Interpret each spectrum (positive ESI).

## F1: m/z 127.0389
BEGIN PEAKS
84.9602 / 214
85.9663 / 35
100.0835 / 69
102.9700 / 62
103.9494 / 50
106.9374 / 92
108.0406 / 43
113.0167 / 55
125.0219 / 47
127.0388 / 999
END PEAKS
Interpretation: Tentative composition C6H7O3+. Elutes at 36 s.

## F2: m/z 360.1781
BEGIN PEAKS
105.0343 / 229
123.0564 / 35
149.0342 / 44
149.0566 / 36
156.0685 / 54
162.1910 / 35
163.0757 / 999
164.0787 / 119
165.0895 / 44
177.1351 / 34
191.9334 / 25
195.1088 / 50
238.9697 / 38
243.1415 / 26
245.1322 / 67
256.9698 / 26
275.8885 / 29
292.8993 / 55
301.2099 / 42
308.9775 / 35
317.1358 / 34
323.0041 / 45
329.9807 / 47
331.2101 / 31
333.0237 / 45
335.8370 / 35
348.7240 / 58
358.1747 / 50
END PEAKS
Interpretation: Ion formula C20H26NO5+; adduct and structure open. A better scan would help confirm this. Elutes at 42 s.
Peak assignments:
- 105.0343 C7H5O+
- 163.0757 C10H11O2+
- 245.1322 C19H17+

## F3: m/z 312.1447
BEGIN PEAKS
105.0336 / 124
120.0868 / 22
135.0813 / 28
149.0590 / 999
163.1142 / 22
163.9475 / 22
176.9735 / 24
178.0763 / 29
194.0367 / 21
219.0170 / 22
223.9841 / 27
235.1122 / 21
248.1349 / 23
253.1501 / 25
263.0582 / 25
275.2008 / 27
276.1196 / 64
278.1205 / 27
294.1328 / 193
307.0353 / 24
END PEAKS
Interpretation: C15H22NO6+; most likely C15H21NO6 as [M+H]+. No structure assigned. A better scan would help confirm this. Elutes at 49 s.
Peak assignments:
- 105.0336 C7H5O+
- 149.0590 C9H9O2+
- 294.1328 C15H20NO5+ loss of H2O

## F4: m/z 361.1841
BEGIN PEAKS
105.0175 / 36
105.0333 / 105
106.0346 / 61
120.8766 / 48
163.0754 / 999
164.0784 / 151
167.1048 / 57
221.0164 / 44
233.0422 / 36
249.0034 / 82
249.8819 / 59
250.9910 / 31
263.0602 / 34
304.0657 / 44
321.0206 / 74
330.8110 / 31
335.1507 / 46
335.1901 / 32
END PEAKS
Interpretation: [M+NH4]+ of C20H22O5; a weak lead is Di(propylene glycol) dibenzoate, CC(COCC(C)OC(=O)c1ccccc1)OC(=O)c1ccccc1 or something close to it. Likely class: Benzene and substituted derivatives. What was isolated is the M+1 isotope of that ion. Elutes at 52 s.

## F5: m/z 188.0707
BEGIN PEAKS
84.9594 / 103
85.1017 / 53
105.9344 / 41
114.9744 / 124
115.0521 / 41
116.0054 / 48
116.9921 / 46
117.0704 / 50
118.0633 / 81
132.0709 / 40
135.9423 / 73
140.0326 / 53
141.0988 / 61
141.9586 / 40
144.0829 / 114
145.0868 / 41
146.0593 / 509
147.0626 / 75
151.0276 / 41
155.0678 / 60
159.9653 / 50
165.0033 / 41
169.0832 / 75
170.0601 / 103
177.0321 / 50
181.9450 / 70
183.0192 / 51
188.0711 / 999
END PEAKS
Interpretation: Ion formula C11H10NO2+; adduct and structure open. Elutes at 53 s.

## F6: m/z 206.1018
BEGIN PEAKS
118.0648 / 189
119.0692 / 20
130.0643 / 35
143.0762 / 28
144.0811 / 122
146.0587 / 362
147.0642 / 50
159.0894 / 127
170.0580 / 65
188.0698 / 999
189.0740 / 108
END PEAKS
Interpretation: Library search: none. Formula: undetermined. Small ions: 144.0811 C10H10N+. Elutes at 54 s.

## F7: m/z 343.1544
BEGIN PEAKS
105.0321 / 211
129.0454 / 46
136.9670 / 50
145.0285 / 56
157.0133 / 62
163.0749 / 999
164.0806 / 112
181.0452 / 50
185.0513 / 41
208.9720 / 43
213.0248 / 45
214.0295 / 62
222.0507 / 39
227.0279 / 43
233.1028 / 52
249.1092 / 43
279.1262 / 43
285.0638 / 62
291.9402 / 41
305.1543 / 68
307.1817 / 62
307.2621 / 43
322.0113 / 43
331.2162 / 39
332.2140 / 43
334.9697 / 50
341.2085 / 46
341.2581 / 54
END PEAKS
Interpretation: [M+H]+ of C20H22O5; best candidate, uncertain: Di(propylene glycol) dibenzoate, CC(COCC(C)OC(=O)c1ccccc1)OC(=O)c1ccccc1. Elutes at 56 s.
Candidates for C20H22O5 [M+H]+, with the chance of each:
- Di(propylene glycol) dibenzoate, CC(COCC(C)OC(=O)c1ccccc1)OC(=O)c1ccccc1: 0.51
- 2-(2-benzoyloxypropoxy)propyl benzoate, CC(COC(=O)c1ccccc1)OCC(C)OC(=O)c1ccccc1: 0.08
- 3-(3-benzoyloxypropoxy)propyl benzoate, O=C(OCCCOCCCOC(=O)c1ccccc1)c1ccccc1: 0.07
- not listed: 0.34
Peak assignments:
- 145.0285 C9H5O2+
- 157.0133 C6H5O5+
- 163.0749 C10H11O2+

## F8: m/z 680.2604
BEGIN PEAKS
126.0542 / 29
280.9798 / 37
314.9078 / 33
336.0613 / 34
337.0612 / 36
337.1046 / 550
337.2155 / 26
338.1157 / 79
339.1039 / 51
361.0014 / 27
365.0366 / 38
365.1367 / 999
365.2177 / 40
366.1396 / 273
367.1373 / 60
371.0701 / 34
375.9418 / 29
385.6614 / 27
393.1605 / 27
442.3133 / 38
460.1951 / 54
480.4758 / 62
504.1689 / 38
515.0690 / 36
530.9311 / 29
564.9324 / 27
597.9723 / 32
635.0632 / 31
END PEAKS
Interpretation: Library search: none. Ranked ion formulas (unconfirmed): C32H42NO15+ (83% of fragment height). Elutes at 63 s.

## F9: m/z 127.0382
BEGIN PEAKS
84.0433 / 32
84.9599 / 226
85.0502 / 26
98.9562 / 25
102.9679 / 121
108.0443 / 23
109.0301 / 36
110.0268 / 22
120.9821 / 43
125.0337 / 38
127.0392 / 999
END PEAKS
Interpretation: Reads as inorganic or metal-containing ion. Elutes at 71 s.

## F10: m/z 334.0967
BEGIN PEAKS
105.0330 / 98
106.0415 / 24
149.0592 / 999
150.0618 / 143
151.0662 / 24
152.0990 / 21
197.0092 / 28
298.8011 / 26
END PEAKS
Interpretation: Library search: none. Formula: undetermined. Elutes at 105 s.

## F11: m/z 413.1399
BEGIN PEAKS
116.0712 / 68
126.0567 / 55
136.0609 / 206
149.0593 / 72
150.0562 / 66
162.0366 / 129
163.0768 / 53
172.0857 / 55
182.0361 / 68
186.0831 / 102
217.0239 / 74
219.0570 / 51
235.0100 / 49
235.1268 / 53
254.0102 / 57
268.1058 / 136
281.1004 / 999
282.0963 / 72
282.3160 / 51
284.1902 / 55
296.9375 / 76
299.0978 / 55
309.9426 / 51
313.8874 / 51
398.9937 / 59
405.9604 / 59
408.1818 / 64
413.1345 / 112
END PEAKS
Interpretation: [M+H]+ of C15H20N6O8; best candidate, uncertain: N6-Threonylcarbamoyladenosine, CC(O)C(NC(=O)Nc1ncnc2c1ncn2C1OC(CO)C(O)C1O)C(=O)O. Likely class: Purine nucleosides. Elutes at 110 s.
Candidates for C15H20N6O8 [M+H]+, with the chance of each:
- N6-Threonylcarbamoyladenosine, CC(O)C(NC(=O)Nc1ncnc2c1ncn2C1OC(CO)C(O)C1O)C(=O)O: 0.51
- CC(O)C(NC(=O)Nc1ncnc2c1ncn2C1(CO)OCC(O)C1O)C(=O)O: 0.09
- CC(O)C(NC(=O)Nc1ncnc2c1ncn2C1(O)COC(CO)C1O)C(=O)O: 0.06
- not listed: 0.34
Peak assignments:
- 116.0712 C5H10NO2+
- 149.0593 C9H9O2+
- 150.0562 C8H8NO2+
- 172.0857 C10H10N3+
- 281.1004 C10H13N6O4+
- 299.0978 C11H15N4O6+

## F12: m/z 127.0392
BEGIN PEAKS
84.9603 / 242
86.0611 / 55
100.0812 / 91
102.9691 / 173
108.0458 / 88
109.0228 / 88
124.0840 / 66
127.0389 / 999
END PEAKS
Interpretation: Tentative composition C6H7O3+. This spectrum alone may not be enough to confirm it. Elutes at 116 s.

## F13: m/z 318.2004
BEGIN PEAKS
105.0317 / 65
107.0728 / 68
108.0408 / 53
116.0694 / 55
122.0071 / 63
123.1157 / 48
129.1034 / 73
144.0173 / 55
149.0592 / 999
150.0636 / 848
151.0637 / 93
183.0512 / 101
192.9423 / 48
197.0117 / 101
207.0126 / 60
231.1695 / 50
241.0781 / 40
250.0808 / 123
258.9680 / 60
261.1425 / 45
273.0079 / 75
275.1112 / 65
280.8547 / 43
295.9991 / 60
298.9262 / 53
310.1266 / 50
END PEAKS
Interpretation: Tentative composition C14H28N3O5+. A better scan would help confirm this. Elutes at 120 s.
Candidates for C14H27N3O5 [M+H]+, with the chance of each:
- Ser-Val-Leu, CC(C)CC(NC(=O)C(NC(=O)C(N)CO)C(C)C)C(=O)O: 0.20
- Ser-Val-Ile, CCC(C)C(NC(=O)C(NC(=O)C(N)CO)C(C)C)C(=O)O: 0.09
- Ser-Leu-Val, CC(C)CC(NC(=O)C(N)CO)C(=O)NC(C(=O)O)C(C)C: 0.05
- Leu-Ser-Val, CC(C)CC(N)C(=O)NC(CO)C(=O)NC(C(=O)O)C(C)C: 0.03
- not listed: 0.63
Peak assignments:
- 116.0694 C5H10NO2+
- 123.1157 C9H15+
- 129.1034 C6H13N2O+
- 149.0592 C9H9O2+
- 231.1695 C11H23N2O3+ loss of C3H5NO2
- 261.1425 C11H21N2O5+ loss of C3H7N

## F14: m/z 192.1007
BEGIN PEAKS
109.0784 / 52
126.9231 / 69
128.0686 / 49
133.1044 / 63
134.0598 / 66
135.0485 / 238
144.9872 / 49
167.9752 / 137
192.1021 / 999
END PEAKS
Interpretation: Tentative composition C11H14NO2+. A better scan would help confirm this. Elutes at 122 s.

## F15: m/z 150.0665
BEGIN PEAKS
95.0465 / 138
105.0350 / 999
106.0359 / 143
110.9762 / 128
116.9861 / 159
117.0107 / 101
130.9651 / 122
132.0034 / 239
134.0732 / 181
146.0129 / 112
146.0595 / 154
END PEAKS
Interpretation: Tentative composition C6H13O2S+. What was isolated is the M+1 isotope of that ion. Elutes at 124 s.

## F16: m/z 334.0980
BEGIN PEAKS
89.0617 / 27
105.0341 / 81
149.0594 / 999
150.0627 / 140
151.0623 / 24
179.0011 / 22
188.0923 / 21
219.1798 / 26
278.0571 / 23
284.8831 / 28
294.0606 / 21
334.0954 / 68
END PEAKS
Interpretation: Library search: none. Formula: undetermined. Elutes at 126 s.

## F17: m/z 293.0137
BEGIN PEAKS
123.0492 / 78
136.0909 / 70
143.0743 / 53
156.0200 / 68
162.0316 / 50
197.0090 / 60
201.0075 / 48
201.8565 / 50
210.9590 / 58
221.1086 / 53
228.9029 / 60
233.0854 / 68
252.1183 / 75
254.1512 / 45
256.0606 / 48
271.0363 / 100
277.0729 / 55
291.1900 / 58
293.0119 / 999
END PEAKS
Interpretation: Tentative composition C9H10N4NaO2S2+. A better scan would help confirm this. Elutes at 131 s.

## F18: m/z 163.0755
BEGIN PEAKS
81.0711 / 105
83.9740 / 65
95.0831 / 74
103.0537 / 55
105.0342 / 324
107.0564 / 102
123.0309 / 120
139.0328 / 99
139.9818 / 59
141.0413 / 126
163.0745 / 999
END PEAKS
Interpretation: C10H11O2+; most likely C10H10O2 as [M+H]+. No structure assigned. Elutes at 135 s.

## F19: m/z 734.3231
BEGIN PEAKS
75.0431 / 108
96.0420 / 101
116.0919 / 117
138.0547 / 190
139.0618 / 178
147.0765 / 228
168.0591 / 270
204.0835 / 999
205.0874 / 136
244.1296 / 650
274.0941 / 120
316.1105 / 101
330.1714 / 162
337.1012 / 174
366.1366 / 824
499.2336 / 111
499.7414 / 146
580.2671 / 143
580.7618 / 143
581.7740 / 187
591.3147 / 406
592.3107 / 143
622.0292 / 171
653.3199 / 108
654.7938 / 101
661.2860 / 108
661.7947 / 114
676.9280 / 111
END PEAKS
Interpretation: Tentative composition C28H52N3O19+. Elutes at 143 s.
Candidates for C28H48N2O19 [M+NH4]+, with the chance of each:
- CC(=O)NC1C(O)OC(CO)C(O)C1OC1OC(C)C(OC2OC(CO)C(O)C(OC3OC(C)C(O)C(O)C3O)C2NC(C)=O)C(O)C1O: 0.14
- CC(=O)NC1C(OC2C(O)C(C)OC(OC3C(O)C(CO)OC(O)C3NC(C)=O)C2O)OC(CO)C(OC2OC(C)C(O)C(O)C2O)C1O: 0.09
- CC(=O)NC1C(O)OC(CO)C(O)C1OC1OC(C)C(O)C(OC2OC(CO)C(O)C(OC3OC(C)C(O)C(O)C3O)C2O)C1NC(C)=O: 0.08
- CC(=O)NC1C(OC2C(NC(C)=O)C(O)OC(CO)C2OC2OC(C)C(O)C(O)C2OC2OC(C)C(O)C(O)C2O)OC(CO)C(O)C1O: 0.08
- CC(=O)NC1C(O)OC(CO)C(O)C1OC1OC(C)C(O)C(OC2OC(COC3OC(C)C(O)C(O)C3O)C(O)C(O)C2O)C1NC(C)=O: 0.03
- not listed: 0.58
Peak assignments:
- 75.0431 C3H7O2+
- 138.0547 C7H8NO2+
- 147.0765 C5H11N2O3+
- 244.1296 C10H18N3O4+
- 274.0941 C11H16NO7+
- 330.1714 C19H24NO4+
- 591.3147 C27H47N2O12+
- 592.3107 C26H46N3O12+

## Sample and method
Species: Homo sapiens
Mass spectrometer: impact
Run details: time: day 18; material: feces; method: C18 reverse phase, ESI positive, Maxis Impact HD; clinical group: healthy; extract: ethanol-water (9:1)
Title: Malawi Legume Study
